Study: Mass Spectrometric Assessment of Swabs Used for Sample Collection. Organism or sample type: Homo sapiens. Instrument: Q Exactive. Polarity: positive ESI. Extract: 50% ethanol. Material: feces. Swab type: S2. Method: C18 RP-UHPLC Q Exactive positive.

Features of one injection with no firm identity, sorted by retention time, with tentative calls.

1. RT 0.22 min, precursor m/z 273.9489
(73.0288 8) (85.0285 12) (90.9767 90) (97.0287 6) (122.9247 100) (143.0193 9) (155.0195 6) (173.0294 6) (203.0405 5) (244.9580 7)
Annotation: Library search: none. No formula scored well. Small ions: 73.0288 C3H5O2+.

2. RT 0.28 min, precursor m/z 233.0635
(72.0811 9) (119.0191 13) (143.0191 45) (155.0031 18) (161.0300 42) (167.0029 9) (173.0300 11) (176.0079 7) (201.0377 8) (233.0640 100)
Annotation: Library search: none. No formula scored well. Neutral losses: CH4O to 201.0377.

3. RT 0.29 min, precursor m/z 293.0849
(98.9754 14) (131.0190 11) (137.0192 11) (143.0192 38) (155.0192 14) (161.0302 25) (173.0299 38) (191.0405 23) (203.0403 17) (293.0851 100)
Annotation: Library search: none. No formula scored well.

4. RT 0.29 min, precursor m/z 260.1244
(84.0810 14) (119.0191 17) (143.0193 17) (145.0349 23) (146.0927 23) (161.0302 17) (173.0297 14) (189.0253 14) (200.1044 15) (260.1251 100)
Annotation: Composition C10H18N3O5+; not identified further. A better scan would help confirm this.

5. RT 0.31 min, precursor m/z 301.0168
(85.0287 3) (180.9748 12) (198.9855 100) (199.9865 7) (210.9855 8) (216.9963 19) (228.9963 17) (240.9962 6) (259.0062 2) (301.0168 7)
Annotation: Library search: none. Tentative formulas, best first: C9H10NaO10+ (84% of fragment height).

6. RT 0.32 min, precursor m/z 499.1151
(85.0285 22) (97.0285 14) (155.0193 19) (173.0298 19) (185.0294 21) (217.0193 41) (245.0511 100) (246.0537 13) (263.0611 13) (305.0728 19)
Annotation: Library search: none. Tentative formulas, best first: C15H23N4O15+ (96% of fragment height). Small ions: 97.0285 C5H5O2+, 85.0285 C4H5O2+.

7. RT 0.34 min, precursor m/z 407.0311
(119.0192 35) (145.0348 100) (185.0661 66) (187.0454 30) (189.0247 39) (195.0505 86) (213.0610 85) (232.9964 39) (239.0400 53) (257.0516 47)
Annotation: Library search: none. No formula scored well.

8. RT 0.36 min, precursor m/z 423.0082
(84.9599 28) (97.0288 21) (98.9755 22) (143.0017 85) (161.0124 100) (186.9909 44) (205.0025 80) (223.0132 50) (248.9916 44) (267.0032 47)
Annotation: Likely metal adduct ion.

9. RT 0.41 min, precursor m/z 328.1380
(70.0654 21) [C4H8N+] (132.0806 19) [C9H10N+] (173.0126 33) (174.0912 32) [C11H12NO+] (191.0232 27) (274.1075 22) [C15H16NO4+] (292.1183 26) [C15H18NO5+] (310.0926 21) (310.1288 46) [C15H20NO6+] (328.1410 100) [C15H22NO7+ (precursor)]
Annotation: Ion C15H22NO7+, likely [M+H]+ of C15H21NO7; structure open. A better scan would help confirm this.

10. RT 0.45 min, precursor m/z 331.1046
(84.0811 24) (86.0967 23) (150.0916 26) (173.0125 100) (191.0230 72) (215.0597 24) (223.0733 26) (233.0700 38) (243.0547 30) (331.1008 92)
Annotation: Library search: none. No formula scored well. Small ions: 150.0916 C9H12NO+, 86.0967 C5H12N+, 84.0811 C5H10N+. Often a marker: 86.0967 (leucine or isoleucine immonium), 84.0811 (lysine or pipecolate immonium); isomers are possible.

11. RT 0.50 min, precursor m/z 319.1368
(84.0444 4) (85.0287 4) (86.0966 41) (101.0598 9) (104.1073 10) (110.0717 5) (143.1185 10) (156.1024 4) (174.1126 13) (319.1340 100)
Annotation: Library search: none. No formula scored well. Small ions: 174.1126 C8H16NO3+, 156.1024 C8H14NO2+, 143.1185 C7H15N2O+, 110.0717 C5H8N3+, 104.1073 C5H14NO+, 101.0598 C5H9O2+, 86.0966 C5H12N+, 85.0287 C4H5O2+, 84.0444 C4H6NO+. Often a marker: 104.1073 (choline), 86.0966 (leucine or isoleucine immonium); isomers are possible.

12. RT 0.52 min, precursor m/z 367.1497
(70.0655 5) [C4H8N+] (85.0285 6) [C4H5O2+] (132.0813 5) [C9H10N+] (146.0604 23) [C9H8NO+] (188.0711 100) [C11H10NO2+] (205.0978 39) [C11H13N2O2+] (230.0808 30) [C13H12NO3+] (332.1148 5) (350.1240 17) [C17H20NO7+] (367.1518 23) [C17H23N2O7+ (precursor)]
Annotation: Tentatively 1-beta-D-Glucopyranosyl-L-tryptophan, NC(Cc1cn(C2OC(CO)C(O)C(O)C2O)c2ccccc12)C(=O)O or a related isomer (C17H22N2O7, [M+H]+).
Chance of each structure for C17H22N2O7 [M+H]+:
- Tryptophan 2-C-mannoside, NC(Cc1c(C2OC(CO)C(O)C(O)C2O)[nH]c2ccccc12)C(=O)O: 0.29
- 1-beta-D-Glucopyranosyl-L-tryptophan, NC(Cc1cn(C2OC(CO)C(O)C(O)C2O)c2ccccc12)C(=O)O: 0.09
- NC(Cc1c[nH]c2ccccc12)C(=O)OC1C(O)OC(CO)C(O)C1O: 0.04
- other: 0.58

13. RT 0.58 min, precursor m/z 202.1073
(86.0603 21) [C4H8NO+] (86.0966 39) [C5H12N+] (99.0441 27) [C5H7O2+] (101.0599 19) [C5H9O2+] (132.1021 21) [C6H14NO2+] (156.1020 20) [C8H14NO2+] (156.1387 100) (166.0869 26) [C9H12NO2+] (184.0976 40) [C9H14NO3+] (202.1078 51) [C9H16NO4+ (precursor)]
Annotation: Ion C9H16NO4+, likely [M+H]+ of C9H15NO4; structure open.

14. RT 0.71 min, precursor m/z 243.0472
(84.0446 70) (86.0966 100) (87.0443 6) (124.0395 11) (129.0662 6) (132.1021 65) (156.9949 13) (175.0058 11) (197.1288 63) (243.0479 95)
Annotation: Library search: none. No formula scored well. Small ions: 124.0395 C6H6NO2+, 87.0443 C4H7O2+, 84.0446 C4H6NO+. Often a marker: 84.0446 (glutamate or glutamine fragment); isomers are possible.

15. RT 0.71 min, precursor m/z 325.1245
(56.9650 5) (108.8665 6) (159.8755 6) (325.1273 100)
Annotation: Best ion formula, uncertain: C14H22NaO7+. A better scan would help confirm this.
